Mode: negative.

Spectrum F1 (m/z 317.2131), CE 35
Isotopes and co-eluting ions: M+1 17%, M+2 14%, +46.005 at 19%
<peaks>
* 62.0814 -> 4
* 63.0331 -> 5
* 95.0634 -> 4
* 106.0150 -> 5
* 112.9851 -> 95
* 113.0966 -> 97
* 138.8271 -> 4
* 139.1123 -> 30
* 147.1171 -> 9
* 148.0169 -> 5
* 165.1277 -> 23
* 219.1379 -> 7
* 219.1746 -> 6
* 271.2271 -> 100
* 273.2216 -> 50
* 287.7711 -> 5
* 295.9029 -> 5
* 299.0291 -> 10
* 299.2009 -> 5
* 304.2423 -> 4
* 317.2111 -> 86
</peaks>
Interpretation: Tentative composition C20H29O3-. Confidence 0.80. Observed at 10.5 min.
Peaks:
- 317.2111: precursor
- 299.2009: C20H27O2- (H2O lost)
- 273.2216: C19H29O- (CO2 lost)
- 219.1746: C15H23O- (C5H6O2 lost)
- 219.1379: C14H19O2- (C6H10O lost)
- 165.1277: C11H17O-
- 147.1171: C11H15-
- 139.1123: C9H15O-
- 113.0966: C7H13O-

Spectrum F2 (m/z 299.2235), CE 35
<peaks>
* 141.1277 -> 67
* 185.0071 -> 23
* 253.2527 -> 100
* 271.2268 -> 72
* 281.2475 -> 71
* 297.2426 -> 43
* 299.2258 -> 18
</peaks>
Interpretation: Tentative composition C17H31O4-. The spectrum may be mixed. Observed at 10.9 min.

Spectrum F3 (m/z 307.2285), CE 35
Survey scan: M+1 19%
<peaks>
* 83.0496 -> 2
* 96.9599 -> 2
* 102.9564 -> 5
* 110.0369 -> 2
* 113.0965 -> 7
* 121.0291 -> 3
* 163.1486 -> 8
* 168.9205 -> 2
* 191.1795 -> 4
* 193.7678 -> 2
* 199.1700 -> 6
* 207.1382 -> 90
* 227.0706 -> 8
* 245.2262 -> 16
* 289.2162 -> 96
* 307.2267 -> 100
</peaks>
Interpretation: Tentatively the lipid FA 19:3;O (C19H32O3, [M-H]-). Confidence 0.50. Observed at 10.4 min.
Peaks:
- 307.2267: precursor
- 289.2162: C19H29O2- (H2O lost)
- 245.2262: C18H29- (CH2O3 lost)
- 207.1382: C13H19O2-
- 199.1700: C12H23O2-
- 191.1795: C14H23-
- 163.1486: C12H19-
- 113.0965: C7H13O-

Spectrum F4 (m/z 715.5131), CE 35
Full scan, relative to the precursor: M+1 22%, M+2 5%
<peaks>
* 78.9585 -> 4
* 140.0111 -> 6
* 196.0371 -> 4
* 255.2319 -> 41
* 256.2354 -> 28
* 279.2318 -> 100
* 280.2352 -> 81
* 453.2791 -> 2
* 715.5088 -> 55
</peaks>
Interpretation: Lipid PE 34:2 (C39H74NO8P, [M-H]-); chains and positions are not fixed. The selected precursor is its M+1 isotope peak. Confidence 0.93. Observed at 11.6 min.

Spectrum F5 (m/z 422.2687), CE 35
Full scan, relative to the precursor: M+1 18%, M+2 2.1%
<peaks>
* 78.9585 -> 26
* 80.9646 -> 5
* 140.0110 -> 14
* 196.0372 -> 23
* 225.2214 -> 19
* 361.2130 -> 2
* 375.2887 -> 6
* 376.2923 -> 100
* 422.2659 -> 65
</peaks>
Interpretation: The ion is C20H41NO6P-. Observed at 11.1 min.

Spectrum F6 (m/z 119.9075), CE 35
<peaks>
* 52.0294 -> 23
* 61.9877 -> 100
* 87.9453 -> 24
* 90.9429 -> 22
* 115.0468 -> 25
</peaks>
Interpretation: Likely inorganic or metal-containing ion. Confidence 0.65. Observed at 13.6 min.

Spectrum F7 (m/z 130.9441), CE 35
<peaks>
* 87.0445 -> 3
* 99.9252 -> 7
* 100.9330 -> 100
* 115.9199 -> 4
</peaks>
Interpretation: Likely inorganic or metal-containing ion. Confidence 0.80. The spectrum may be mixed. Observed at 13.6 min.

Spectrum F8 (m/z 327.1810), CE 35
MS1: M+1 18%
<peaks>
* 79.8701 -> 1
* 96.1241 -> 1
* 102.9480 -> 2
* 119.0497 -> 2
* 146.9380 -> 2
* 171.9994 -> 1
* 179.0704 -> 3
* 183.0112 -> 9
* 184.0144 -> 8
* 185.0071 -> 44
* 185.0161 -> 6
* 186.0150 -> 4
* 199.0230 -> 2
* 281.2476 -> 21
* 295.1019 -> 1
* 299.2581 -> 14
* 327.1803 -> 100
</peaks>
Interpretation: Tentative composition C18H29O3S-. The selected precursor is its M+2 isotope peak. Observed at 11.3 min.

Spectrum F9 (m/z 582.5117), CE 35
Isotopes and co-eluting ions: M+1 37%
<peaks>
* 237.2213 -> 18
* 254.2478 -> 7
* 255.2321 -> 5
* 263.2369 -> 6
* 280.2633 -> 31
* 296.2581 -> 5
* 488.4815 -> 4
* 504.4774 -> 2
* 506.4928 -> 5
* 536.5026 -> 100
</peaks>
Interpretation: Likely the lipid Cer 34:1;O2 (C34H67NO3, [M+HCOO]-). Confidence 0.88. Observed at 11.7 min.
Peaks:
- 536.5026: C34H66NO3- (CH2O2 lost)
- 506.4928: C33H64NO2- (C2H4O3 lost)
- 296.2581: C18H34NO2-
- 280.2633: C18H34NO-
- 263.2369: C18H31O-
- 255.2321: C16H31O2-
- 254.2478: C16H32NO-
- 237.2213: C16H29O-

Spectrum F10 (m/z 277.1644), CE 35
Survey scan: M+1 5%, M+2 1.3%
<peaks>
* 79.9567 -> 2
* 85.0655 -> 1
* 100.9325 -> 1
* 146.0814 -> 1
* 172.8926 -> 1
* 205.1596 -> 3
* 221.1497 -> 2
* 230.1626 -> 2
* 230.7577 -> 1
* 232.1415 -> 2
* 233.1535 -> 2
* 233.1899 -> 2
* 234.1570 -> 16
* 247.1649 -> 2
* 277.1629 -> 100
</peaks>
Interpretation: The ion is C16H22NO3-. The selected precursor is its M+1 isotope peak. Observed at 10.5 min.

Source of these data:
Organism: Homo sapiens
MS platform: Thermo Fusion Tribrid Orbitrap
Treatment: after FMT-AID
Material: colon biopsy
Clinical group: ulcerative colitis
This injection: factor: Post-FMT; chromatography: Reversed phase; ACQUITY UPLC CSH C18 (100 x 1 mm, 1.7 um); sample source: Biopsy
Data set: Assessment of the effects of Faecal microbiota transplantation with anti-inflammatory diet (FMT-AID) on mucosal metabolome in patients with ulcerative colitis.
